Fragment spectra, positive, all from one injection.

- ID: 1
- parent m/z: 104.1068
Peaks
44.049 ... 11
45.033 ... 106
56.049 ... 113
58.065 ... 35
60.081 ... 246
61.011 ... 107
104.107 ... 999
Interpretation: [M]+ of C5H14NO, probably Choline, C[N+](C)(C)CCO. Class: Organonitrogen compounds. Confidence 0.89. tR 2.9 min. Collision energy 50.
Structure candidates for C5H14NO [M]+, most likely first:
Choline, C[N+](C)(C)CCO (0.89)
something else (0.11)
Assigned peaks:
44.049 C2H6N+
45.033 C2H5O+
56.049 C3H6N+
58.065 C3H8N+ dimethyliminium
60.081 C3H10N+ protonated trimethylamine
104.107 precursor

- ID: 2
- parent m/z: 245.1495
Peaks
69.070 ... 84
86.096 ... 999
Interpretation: Ion C11H21N2O4+, likely [M+H]+ of C11H20N2O4; structure open. Class: Carboxylic acids and derivatives. Confidence 0.89. The spectrum may be mixed. tR 2.9 min. Collision energy 50.
Assigned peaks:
69.070 C5H9+
86.096 C5H12N+

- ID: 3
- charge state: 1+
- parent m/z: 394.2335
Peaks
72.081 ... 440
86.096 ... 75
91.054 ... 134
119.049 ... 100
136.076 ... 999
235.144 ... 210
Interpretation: [M+H]+ of C20H31N3O5; a weak lead is Tyr-Val-Leu, CC(C)CC(NC(=O)C(NC(=O)C(N)Cc1ccc(O)cc1)C(C)C)C(=O)O or something close to it. Confidence 0.52. tR 2.9 min. Collision energy 50.
Structure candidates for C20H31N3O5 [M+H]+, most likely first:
Tyr-Val-Leu, CC(C)CC(NC(=O)C(NC(=O)C(N)Cc1ccc(O)cc1)C(C)C)C(=O)O (0.25)
Tyr-Val-Ile, CCC(C)C(NC(=O)C(NC(=O)C(N)Cc1ccc(O)cc1)C(C)C)C(=O)O (0.07)
something else (0.68)
Assigned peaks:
72.081 C4H10N+
86.096 C5H12N+
91.054 C7H7+
119.049 C8H7O+
136.076 C8H10NO+
235.144 C13H19N2O2+

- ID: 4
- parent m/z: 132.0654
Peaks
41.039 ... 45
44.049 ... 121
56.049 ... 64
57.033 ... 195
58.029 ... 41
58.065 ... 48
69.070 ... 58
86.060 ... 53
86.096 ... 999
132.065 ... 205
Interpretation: Composition C5H10NO3+; not identified further. Some main peaks are unassigned, so the spectrum may be mixed. The spectrum may be mixed. tR 2.9 min. Collision energy 50.

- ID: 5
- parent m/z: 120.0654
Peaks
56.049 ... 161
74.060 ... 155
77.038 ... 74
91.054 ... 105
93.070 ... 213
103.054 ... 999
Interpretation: Composition C4H10NO3+; not identified further. The spectrum may be mixed. tR 2.9 min. Collision energy 50.

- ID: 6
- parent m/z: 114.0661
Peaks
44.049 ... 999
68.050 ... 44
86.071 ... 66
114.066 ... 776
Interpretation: [M+H]+ of C4H7N3O, probably Creatinine, CN1CC(=O)NC1=N. Class: Carboxylic acids and derivatives. Confidence 0.85. tR 2.9 min. Collision energy 50.
Structure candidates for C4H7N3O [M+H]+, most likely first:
Creatinine, CN1CC(=O)NC1=N (0.85)
something else (0.15)
Assigned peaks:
44.049 C2H6N+
86.071 C3H8N3+
114.066 precursor

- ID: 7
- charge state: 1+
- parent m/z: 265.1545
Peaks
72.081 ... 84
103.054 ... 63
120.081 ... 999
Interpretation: Likely Phenylalanylvaline, CC(C)C(NC(=O)C(N)Cc1ccccc1)C(=O)O or a close isomer (C14H20N2O3, [M+H]+). Class: Carboxylic acids and derivatives. Confidence 0.79. tR 2.9 min. Collision energy 50.
Structure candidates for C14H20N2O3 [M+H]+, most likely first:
Phenylalanylvaline, CC(C)C(NC(=O)C(N)Cc1ccccc1)C(=O)O (0.79)
something else (0.21)
Assigned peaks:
72.081 C4H10N+
103.054 C8H7+
120.081 C8H10N+

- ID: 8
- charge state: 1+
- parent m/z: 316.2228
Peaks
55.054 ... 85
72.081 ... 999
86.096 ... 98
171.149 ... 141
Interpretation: Likely CC(C)C(N)C(=O)NC(C(=O)NC(C(=O)O)C(C)C)C(C)C or a close isomer (C15H29N3O4, [M+H]+). Class: Polypeptides. Confidence 0.77. tR 2.9 min. Collision energy 50.
Structure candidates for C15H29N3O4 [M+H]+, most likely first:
CC(C)C(N)C(=O)NC(C(=O)NC(C(=O)O)C(C)C)C(C)C (0.77)
something else (0.23)
Assigned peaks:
55.054 C4H7+
72.081 C4H10N+
86.096 C5H12N+
171.149 C9H19N2O+

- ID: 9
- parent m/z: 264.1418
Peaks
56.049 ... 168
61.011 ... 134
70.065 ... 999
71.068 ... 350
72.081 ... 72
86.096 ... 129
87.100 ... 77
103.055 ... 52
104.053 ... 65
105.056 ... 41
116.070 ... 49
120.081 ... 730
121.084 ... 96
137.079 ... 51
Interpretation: [M+H]+ of C14H18N2O3; a weak lead is Prolylyphenylalanine, O=C(O)C(Cc1ccccc1)NC(=O)C1CCCN1 or something close to it. Class: Carboxylic acids and derivatives. What was isolated is the M+1 isotope of that ion. Confidence 0.63. tR 2.9 min. Collision energy 50.

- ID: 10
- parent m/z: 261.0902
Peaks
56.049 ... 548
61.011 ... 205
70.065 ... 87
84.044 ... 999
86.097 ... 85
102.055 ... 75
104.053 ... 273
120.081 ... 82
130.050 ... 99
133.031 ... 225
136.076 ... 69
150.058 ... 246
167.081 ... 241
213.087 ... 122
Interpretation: [M+H]+ of C10H16N2O4S; a weak lead is PyroGlu-Met, CSCCC(NC(=O)C1CCC(=O)N1)C(=O)O or something close to it. Class: Carboxylic acids and derivatives. Confidence 0.61. tR 2.9 min. Collision energy 50.
Structure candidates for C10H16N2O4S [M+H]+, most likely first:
PyroGlu-Met, CSCCC(NC(=O)C1CCC(=O)N1)C(=O)O (0.24)
something else (0.76)
Assigned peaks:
56.049 C3H6N+
61.011 C2H5S+
70.065 C4H8N+
84.044 C4H6NO+
86.097 C5H12N+
102.055 C4H8NO2+
104.053 C4H10NS+
120.081 C8H10N+
130.050 C5H8NO3+
133.031 C5H9O2S+
136.076 C8H10NO+
150.058 C5H12NO2S+
167.081 C8H11N2O2+
213.087 C9H13N2O4+

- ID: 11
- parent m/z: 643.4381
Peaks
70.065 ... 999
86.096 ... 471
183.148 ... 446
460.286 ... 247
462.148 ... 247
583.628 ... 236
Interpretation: Small ions: 86.096 C5H12N+, 70.065 C4H8N+. Formula: undetermined. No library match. tR 3.0 min. Collision energy 50.

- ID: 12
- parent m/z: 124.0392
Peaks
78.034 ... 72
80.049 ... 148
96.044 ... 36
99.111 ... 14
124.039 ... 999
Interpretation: [M+H]+ of C6H5NO2, probably nicotinic acid, O=C(O)c1cccnc1. Class: Pyridines and derivatives. Confidence 0.79. tR 3.0 min. Collision energy 50.
Structure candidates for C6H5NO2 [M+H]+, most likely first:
nicotinic acid, O=C(O)c1cccnc1 (0.79)
something else (0.21)
Assigned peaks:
78.034 C5H4N+
80.049 C5H6N+
96.044 C5H6NO+
124.039 precursor

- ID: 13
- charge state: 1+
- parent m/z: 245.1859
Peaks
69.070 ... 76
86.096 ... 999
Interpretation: [M+H]+ of C12H24N2O3; a weak lead is H-Leu-Ile-OH, CCC(C)C(NC(=O)C(N)CC(C)C)C(=O)O or something close to it. Class: Carboxylic acids and derivatives. Confidence 0.52. tR 3.0 min. Collision energy 50.
Structure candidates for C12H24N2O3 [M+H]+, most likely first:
Isoleucylisoleucine, CCC(C)C(N)C(=O)NC(C(=O)O)C(C)CC (0.06)
Leucylleucine, CC(C)CC(N)C(=O)NC(CC(C)C)C(=O)O (0.05)
H-Leu-Ile-OH, CCC(C)C(NC(=O)C(N)CC(C)C)C(=O)O (0.05)
H-Ile-Leu-OH, CCC(C)C(N)C(=O)NC(CC(C)C)C(=O)O (0.04)
something else (0.80)
Assigned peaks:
69.070 C5H9+
86.096 C5H12N+

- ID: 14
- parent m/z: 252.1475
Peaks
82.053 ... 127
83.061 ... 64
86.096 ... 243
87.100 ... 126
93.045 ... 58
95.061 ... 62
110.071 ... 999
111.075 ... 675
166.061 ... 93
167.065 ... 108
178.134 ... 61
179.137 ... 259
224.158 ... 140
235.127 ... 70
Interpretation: Small ions: 110.071 C5H8N3+, 93.045 C5H5N2+, 86.096 C5H12N+. Formula: undetermined. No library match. The spectrum may be mixed. tR 3.0 min. Collision energy 50.

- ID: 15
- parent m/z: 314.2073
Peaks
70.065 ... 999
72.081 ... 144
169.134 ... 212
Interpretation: [M+H]+ of C15H27N3O4; a weak lead is Pro-Val-Val, CC(C)C(NC(=O)C(NC(=O)C1CCCN1)C(C)C)C(=O)O or something close to it. Confidence 0.67. tR 3.0 min. Collision energy 50.
Structure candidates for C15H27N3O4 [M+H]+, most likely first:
Pro-Val-Val, CC(C)C(NC(=O)C(NC(=O)C1CCCN1)C(C)C)C(=O)O (0.67)
something else (0.33)
Assigned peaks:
70.065 C4H8N+
72.081 C4H10N+
169.134 C9H17N2O+

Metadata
Organism or sample type: Escherichia coli
MS platform: Thermo Orbitrap Exploris 240
Material: culture supernatant
Dose: 4x MIC
Time: 2 h
Strain: clinical isolate
Study: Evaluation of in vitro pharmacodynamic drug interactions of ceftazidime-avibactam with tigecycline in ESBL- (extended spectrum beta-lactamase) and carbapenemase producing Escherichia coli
